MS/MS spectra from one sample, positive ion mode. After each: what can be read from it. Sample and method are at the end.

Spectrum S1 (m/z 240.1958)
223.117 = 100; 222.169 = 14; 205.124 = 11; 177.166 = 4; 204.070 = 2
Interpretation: Composition C14H26NO2+; not identified further. A better scan would help confirm this. Some main peaks are unassigned, so the spectrum may be mixed. Retention time: 6.6 min.

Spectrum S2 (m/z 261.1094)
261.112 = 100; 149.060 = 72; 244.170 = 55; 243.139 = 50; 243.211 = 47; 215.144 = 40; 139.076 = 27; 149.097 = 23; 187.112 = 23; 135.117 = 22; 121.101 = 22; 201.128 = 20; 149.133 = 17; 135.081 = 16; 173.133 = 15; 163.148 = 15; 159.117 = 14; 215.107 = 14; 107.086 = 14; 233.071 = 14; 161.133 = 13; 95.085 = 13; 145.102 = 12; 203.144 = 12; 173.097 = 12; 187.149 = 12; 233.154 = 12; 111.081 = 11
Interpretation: Ion C13H18NaO4+, likely [M+Na]+ of C13H18O4; structure open. This ion alone may not settle the call. Confidence 0.71. Retention time: 6.6 min.
Peak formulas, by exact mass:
95.085 C7H11+ (C6H7NaO4 lost)
107.086 C8H11+ (C5H7NaO4 lost)
111.081 C7H11O+ (C6H7NaO3 lost)
121.101 C9H13+ (C4H5NaO4 lost)
135.081 C9H11O+ (C4H7NaO3 lost)
135.117 C10H15+ (C3H3NaO4 lost)
139.076 C8H11O2+ (C5H7NaO2 lost)
145.102 C11H13+ (C2H5NaO4 lost)
149.060 C9H9O2+ (C4H9NaO2 lost)
149.097 C10H13O+ (C3H5NaO3 lost)
149.133 C11H17+ (C2HNaO4 lost)
159.117 C12H15+ (CH3NaO4 lost)
173.097 C12H13O+ (CH5NaO3 lost)
187.112 C13H15O+ (H3NaO3 lost)
261.112 C13H18NaO4+ (precursor)

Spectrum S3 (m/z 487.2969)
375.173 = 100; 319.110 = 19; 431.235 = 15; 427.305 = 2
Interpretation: Tentatively CC(C)(C)c1cc2c(c(C(C)(C)C)c1)OP(=O)(O)Oc1c(cc(C(C)(C)C)cc1C(C)(C)C)C2 (C29H43O4P, [M+H]+). Likely class: Organic phosphoric acids and derivatives. Confidence 0.53. Retention time: 6.6 min.
Chance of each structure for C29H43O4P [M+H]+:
CC(C)(C)c1cc2c(c(C(C)(C)C)c1)OP(=O)(O)Oc1c(cc(C(C)(C)C)cc1C(C)(C)C)C2, p=53%
CC(C)(C)c1ccc2c(C(C)(C)C)c1Cc1c(C(C)(C)C)ccc(c1C(C)(C)C)OP(=O)(O)O2, p=4%
COP1(=O)Oc2c(cc(C(C)(C)C)cc2C(C)(C)C)-c2cc(C(C)(C)C)cc(C(C)(C)C)c2O1, p=4%
CC(C)(C)c1cc2c(c(C(C)(C)C)c1)Cc1c(cc(C(C)(C)C)cc1C(C)(C)C)OP(=O)(O)O2, p=4%
something else, p=35%
Peak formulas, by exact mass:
319.110 C17H20O4P+ (C12H24 lost)
375.173 C21H28O4P+ (C8H16 lost)
431.235 C25H36O4P+ (C4H8 lost)

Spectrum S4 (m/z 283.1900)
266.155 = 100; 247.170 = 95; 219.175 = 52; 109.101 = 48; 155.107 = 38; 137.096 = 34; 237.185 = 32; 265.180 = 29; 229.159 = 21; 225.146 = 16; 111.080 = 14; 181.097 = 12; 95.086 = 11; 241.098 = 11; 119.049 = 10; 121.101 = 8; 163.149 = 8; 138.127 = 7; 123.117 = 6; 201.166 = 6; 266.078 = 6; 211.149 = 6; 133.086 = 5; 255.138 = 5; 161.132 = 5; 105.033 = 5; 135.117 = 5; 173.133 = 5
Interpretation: Neutral losses: H2O to 265.180, 2 H2O to 247.170, CH2O2 to 237.185, CH2O2 + H2O to 219.175. Low-mass fragments fit 161.132 C12H17+, 155.107 C9H15O2+, 138.127 C9H16N+, 137.096 C9H13O+, 135.117 C10H15+, 123.117 C9H15+, 121.101 C9H13+, 111.080 C7H11O+, 109.101 C8H13+, 95.086 C7H11+. Retention time: 6.7 min.

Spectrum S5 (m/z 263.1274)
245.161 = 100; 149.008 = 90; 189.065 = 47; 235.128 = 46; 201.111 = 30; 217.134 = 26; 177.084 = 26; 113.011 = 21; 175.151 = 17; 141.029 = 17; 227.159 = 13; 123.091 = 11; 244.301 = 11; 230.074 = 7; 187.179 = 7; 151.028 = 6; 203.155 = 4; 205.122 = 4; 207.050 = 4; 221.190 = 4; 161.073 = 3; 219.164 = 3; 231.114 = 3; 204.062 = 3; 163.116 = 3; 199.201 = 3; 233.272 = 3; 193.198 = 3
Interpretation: Composition C15H19O4+; not identified further. A better scan would help confirm this. Some main peaks are unassigned, so the spectrum may be mixed. Retention time: 6.8 min.

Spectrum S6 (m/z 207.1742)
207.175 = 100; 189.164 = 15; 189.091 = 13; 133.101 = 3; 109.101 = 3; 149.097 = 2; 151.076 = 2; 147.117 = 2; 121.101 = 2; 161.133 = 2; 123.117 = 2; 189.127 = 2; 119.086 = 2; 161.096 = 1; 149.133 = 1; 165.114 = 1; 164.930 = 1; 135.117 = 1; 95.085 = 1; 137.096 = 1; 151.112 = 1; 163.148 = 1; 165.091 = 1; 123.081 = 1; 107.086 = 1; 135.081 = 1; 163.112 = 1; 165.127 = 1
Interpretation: Ion C14H23O+, likely [M+H]+ of C14H22O; structure open. Confidence 0.83. Retention time: 6.8 min.
Peak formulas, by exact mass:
95.085 C7H11+ (C7H12O lost)
107.086 C8H11+ (C6H12O lost)
109.101 C8H13+ (C6H10O lost)
119.086 C9H11+ (C5H12O lost)
121.101 C9H13+ (C5H10O lost)
123.081 C8H11O+ (C6H12 lost)
123.117 C9H15+ (C5H8O lost)
133.101 C10H13+ (C4H10O lost)
135.081 C9H11O+ (C5H12 lost)
135.117 C10H15+ (C4H8O lost)
137.096 C9H13O+ (C5H10 lost)
147.117 C11H15+ (C3H8O lost)
149.097 C10H13O+ (C4H10 lost)
149.133 C11H17+ (C3H6O lost)
151.112 C10H15O+ (C4H8 lost)
161.133 C12H17+ (C2H6O lost)
163.112 C11H15O+ (C3H8 lost)
163.148 C12H19+ (C2H4O lost)
165.127 C11H17O+ (C3H6 lost)
189.164 C14H21+ (H2O lost)
207.175 C14H23O+ (precursor)

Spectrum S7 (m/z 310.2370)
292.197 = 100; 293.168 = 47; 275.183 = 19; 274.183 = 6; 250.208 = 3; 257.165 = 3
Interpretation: Ion formula probably C18H32NO3+. This ion alone may not settle the call. Some main peaks are unassigned, so the spectrum may be mixed. Retention time: 6.8 min.

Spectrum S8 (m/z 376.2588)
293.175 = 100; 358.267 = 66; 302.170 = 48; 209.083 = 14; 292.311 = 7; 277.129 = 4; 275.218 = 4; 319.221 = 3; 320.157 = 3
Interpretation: Composition C21H34N3O3+; not identified further. A better scan would help confirm this. Retention time: 6.9 min.

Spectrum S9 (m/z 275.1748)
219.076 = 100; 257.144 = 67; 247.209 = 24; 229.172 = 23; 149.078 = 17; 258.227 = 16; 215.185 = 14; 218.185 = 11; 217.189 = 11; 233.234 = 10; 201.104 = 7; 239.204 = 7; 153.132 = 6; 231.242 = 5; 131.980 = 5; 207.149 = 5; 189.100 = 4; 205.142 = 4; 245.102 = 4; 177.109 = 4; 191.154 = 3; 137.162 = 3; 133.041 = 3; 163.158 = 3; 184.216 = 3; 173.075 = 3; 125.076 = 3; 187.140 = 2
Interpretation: Ion formula probably C16H23N2O2+. A better scan would help confirm this. Some main peaks are unassigned, so the spectrum may be mixed. Retention time: 7.1 min.

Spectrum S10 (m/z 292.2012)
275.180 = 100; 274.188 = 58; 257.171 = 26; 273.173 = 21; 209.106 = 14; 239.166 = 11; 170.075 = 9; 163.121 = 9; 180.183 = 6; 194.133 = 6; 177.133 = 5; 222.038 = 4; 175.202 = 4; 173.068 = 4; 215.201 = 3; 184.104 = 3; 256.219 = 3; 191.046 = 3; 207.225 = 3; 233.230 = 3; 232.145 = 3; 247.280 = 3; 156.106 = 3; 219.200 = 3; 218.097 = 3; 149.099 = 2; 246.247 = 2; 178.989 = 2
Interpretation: Ion formula probably C16H26N3O2+. Some main peaks are unassigned, so the spectrum may be mixed. Retention time: 7.1 min.

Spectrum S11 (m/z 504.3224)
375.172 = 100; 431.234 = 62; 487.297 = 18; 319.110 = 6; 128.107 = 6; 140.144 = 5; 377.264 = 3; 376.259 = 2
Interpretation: Ion formula probably C29H47NO4P+. Confidence 0.59. Retention time: 7.3 min.
Chance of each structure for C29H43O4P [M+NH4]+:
CC(C)(C)c1cc2c(c(C(C)(C)C)c1)OP(=O)(O)Oc1c(cc(C(C)(C)C)cc1C(C)(C)C)C2, p=47%
something else, p=53%
Peak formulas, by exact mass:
319.110 C17H20O4P+ (C12H27N lost)
375.172 C21H28O4P+ (C8H19N lost)
431.234 C25H36O4P+ (C4H11N lost)
487.297 C29H44O4P+ (NH3 lost)

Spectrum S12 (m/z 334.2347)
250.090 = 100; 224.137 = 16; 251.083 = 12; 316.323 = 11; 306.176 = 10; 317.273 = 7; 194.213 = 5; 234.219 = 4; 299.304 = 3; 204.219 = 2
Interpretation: Composition C18H33NNaO3+; not identified further. This ion alone may not settle the call. Some main peaks are unassigned, so the spectrum may be mixed. Retention time: 7.5 min.

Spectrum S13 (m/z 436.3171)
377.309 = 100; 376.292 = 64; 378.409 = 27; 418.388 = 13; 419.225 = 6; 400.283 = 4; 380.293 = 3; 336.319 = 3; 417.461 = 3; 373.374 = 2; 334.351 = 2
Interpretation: Ion formula probably C25H38N7+. This ion alone may not settle the call. Some main peaks are unassigned, so the spectrum may be mixed. Retention time: 7.5 min.

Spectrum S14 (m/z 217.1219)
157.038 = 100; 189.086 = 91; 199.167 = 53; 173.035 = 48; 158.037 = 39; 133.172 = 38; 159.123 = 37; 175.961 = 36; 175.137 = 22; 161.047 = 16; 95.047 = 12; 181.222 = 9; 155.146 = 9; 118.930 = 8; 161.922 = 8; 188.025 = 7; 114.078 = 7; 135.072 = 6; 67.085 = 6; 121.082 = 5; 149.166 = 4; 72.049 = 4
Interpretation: Ion formula probably C14H17O2+. A better scan would help confirm this. Some main peaks are unassigned, so the spectrum may be mixed. Retention time: 7.6 min.

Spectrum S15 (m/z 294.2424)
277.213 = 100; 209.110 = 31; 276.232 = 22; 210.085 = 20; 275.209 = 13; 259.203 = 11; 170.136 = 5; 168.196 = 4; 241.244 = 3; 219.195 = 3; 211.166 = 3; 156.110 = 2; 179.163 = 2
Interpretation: Composition C18H32NO2+; not identified further. Retention time: 7.7 min.

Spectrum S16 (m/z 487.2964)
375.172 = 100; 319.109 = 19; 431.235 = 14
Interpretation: Tentatively CC(C)(C)c1cc2c(c(C(C)(C)C)c1)OP(=O)(O)Oc1c(cc(C(C)(C)C)cc1C(C)(C)C)C2 (C29H43O4P, [M+H]+). Likely class: Organic phosphoric acids and derivatives. Confidence 0.53. Retention time: 7.7 min.
Chance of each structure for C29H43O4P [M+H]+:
CC(C)(C)c1cc2c(c(C(C)(C)C)c1)OP(=O)(O)Oc1c(cc(C(C)(C)C)cc1C(C)(C)C)C2, p=53%
CC(C)(C)c1ccc2c(C(C)(C)C)c1Cc1c(C(C)(C)C)ccc(c1C(C)(C)C)OP(=O)(O)O2, p=4%
COP1(=O)Oc2c(cc(C(C)(C)C)cc2C(C)(C)C)-c2cc(C(C)(C)C)cc(C(C)(C)C)c2O1, p=4%
CC(C)(C)c1cc2c(c(C(C)(C)C)c1)Cc1c(cc(C(C)(C)C)cc1C(C)(C)C)OP(=O)(O)O2, p=4%
something else, p=35%
Peak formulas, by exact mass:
319.109 C17H20O4P+ (C12H24 lost)
375.172 C21H28O4P+ (C8H16 lost)
431.235 C25H36O4P+ (C4H8 lost)

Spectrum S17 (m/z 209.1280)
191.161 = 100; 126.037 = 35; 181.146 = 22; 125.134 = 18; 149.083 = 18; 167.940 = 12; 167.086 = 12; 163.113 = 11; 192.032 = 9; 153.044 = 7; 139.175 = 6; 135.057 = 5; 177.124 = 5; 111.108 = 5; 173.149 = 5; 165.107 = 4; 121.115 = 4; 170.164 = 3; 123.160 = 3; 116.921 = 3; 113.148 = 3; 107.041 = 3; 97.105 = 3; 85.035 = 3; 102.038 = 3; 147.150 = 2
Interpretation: Ion formula probably C11H17N2O2+. Some main peaks are unassigned, so the spectrum may be mixed. Retention time: 7.7 min.

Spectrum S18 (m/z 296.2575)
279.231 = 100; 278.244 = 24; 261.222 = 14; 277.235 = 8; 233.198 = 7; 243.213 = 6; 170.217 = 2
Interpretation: Composition C18H34NO2+; not identified further. Retention time: 7.8 min.

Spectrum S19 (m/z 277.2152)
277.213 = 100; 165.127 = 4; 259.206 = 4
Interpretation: Composition C18H29O2+; not identified further. A better scan would help confirm this. Confidence 0.94. Retention time: 7.8 min.
Peak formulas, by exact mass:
165.127 C11H17O+ (C7H12O lost)
259.206 C18H27O+ (H2O lost)

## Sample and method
Source: Homo sapiens
Mass spectrometer: LTQ Orbitrap Velos
Study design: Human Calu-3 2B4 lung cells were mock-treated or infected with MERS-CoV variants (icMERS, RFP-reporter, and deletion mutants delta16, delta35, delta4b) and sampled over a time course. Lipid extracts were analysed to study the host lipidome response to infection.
Sample: treatment: MERS-CoV delta4b mutant infection; method: lipidomics, positive mode; material: Calu-3 2B4 cells; time: 12 hours
Study: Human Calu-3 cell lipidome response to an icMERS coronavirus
